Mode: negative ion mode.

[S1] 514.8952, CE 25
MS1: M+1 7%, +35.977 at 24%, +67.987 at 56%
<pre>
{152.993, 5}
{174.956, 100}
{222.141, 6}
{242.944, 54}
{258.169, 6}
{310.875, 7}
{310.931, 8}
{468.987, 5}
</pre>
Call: Likely inorganic or metal-containing ion. Estimated probability 0.80. Retention time: 934 s.

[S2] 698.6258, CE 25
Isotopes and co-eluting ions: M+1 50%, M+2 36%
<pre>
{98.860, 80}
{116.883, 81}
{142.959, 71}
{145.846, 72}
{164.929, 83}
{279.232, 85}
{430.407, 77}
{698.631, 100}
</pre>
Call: Likely inorganic or metal-containing ion. Estimated probability 0.65. Retention time: 934 s.

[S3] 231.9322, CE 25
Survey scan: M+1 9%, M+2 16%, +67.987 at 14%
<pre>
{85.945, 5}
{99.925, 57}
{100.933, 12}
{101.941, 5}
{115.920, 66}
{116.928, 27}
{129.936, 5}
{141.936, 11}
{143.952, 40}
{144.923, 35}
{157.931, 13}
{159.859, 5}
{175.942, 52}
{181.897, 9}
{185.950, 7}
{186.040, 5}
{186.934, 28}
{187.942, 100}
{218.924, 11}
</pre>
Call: Likely inorganic or metal-containing ion. Estimated probability 0.80. Retention time: 935 s.

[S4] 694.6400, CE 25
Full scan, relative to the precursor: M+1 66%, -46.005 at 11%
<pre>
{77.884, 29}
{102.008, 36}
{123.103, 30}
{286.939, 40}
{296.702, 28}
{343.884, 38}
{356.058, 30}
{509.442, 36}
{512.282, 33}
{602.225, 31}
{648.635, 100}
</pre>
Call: Ion formula C43H84NO5-; adduct and structure open. This scan alone may not settle the call. Some main peaks are unassigned, so the spectrum may be mixed. Retention time: 935 s.

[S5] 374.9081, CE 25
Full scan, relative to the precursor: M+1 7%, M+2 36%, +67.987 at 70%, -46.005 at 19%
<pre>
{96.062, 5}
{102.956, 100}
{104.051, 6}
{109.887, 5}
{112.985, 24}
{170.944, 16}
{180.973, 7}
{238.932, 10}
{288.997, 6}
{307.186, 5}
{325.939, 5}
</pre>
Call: Reads as salt cluster ion (C5H5O10ClNa5-). Estimated probability 0.97. Retention time: 935 s.

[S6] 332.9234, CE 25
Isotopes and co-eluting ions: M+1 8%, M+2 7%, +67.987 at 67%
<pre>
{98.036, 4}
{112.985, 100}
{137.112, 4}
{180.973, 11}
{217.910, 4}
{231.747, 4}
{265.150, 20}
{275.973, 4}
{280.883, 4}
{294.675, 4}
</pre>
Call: Likely inorganic or metal-containing ion. This scan alone may not settle the call. Estimated probability 0.78. Retention time: 935 s.

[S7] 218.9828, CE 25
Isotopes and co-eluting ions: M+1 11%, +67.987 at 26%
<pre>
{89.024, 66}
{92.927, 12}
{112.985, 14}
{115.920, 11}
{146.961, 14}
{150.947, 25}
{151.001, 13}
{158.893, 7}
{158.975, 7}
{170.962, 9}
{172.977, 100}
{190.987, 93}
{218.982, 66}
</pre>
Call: Likely inorganic or metal-containing ion. Estimated probability 0.80. Retention time: 935 s.

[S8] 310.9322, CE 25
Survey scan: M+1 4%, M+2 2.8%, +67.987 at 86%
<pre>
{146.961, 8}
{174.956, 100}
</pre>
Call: Likely inorganic or metal-containing ion. Estimated probability 0.80. Retention time: 936 s.

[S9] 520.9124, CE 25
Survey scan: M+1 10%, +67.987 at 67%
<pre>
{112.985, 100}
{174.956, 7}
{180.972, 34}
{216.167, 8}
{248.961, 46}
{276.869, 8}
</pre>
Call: Likely inorganic or metal-containing ion. Estimated probability 0.80. Retention time: 936 s.

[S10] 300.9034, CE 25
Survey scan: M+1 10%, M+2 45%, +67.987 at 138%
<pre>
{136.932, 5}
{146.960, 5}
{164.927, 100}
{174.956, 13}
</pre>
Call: Likely inorganic or metal-containing ion. Estimated probability 0.80. Retention time: 936 s.

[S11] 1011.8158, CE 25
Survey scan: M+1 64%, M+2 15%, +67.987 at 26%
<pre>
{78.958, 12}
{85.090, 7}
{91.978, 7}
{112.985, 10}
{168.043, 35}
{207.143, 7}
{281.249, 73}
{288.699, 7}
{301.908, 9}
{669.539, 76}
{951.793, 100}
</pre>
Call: Ion formula probably C58H112N2O9P-. Estimated probability 0.66. Retention time: 936 s.
Structure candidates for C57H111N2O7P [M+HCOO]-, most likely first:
CCCCCCC=CCCCCCCCCCC(=O)OC(C=CCCCCCCCCCCCCC)C(COP(=O)([O-])OCC[N+](C)(C)C)NC(=O)CCCCCCCCCCCCCCC (16%)
CCCCCCC=CCCCCCCCCCC(=O)OC(C=CCCCCCCCCCCC)C(COP(=O)([O-])OCC[N+](C)(C)C)NC(=O)CCCCCCCCCCCCCCCCC (8%)
not listed (76%)
Peak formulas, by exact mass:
951.793 C56H108N2O7P- (C2H4O2 lost)
281.249 C18H33O2-
168.043 C4H11NO4P-

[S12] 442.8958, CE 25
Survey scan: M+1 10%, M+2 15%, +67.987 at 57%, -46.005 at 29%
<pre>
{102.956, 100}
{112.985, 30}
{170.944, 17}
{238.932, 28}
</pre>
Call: Likely inorganic or metal-containing ion. Estimated probability 0.80. Retention time: 936 s.

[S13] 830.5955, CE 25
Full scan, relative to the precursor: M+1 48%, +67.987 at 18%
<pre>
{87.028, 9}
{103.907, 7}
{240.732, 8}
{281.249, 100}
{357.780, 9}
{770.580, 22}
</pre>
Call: Likely the lipid PC 36:2 (C44H84NO8P, [M+HCOO]-). Estimated probability 0.75. Retention time: 936 s.
Peak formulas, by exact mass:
281.249 C18H33O2-

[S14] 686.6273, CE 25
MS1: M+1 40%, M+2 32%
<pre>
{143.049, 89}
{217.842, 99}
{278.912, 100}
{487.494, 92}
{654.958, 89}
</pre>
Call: Likely inorganic or metal-containing ion. Estimated probability 0.65. Retention time: 936 s.

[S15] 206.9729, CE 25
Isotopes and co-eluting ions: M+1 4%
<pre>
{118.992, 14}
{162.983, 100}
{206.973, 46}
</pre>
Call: Likely inorganic or metal-containing ion. Estimated probability 0.80. Retention time: 937 s.

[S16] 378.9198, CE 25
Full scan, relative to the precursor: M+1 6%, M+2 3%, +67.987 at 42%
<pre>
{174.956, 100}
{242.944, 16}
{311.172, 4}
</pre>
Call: Likely inorganic or metal-containing ion. Estimated probability 0.80. Retention time: 937 s.

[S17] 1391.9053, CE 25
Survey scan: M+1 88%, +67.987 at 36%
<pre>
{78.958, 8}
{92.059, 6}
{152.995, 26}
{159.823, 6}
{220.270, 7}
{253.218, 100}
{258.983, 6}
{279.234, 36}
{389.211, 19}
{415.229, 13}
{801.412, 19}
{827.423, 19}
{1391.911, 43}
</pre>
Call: Ion formula probably C77H133O17P2-. This scan alone may not settle the call. Estimated probability 0.69. Retention time: 937 s.
Peak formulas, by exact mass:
1391.911 C77H133O17P2- (precursor)
415.229 C28H31O3-
389.211 C19H34O6P-
279.234 C18H31O2-
253.218 C16H29O2-
152.995 C3H6O5P-

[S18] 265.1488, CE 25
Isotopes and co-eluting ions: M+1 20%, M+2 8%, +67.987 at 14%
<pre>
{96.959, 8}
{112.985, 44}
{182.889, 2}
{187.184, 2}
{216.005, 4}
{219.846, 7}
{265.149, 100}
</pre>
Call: Ion formula probably C12H25O4S-. Retention time: 937 s.

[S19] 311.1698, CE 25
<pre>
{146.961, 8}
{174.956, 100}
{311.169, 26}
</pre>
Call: Ion formula probably C17H27O3S-. The call may need more than this one scan. Some main peaks are unassigned, so the spectrum may be mixed. The spectrum may be mixed. Retention time: 937 s.

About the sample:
Species: Homo sapiens
Mass spectrometer: ABI Sciex 6600 TripleTOF
Study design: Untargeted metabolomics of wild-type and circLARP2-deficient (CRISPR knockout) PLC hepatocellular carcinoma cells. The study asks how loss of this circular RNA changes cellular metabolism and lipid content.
Genotype: wild type
Strain: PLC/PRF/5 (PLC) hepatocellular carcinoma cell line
Material: Cultured cells
This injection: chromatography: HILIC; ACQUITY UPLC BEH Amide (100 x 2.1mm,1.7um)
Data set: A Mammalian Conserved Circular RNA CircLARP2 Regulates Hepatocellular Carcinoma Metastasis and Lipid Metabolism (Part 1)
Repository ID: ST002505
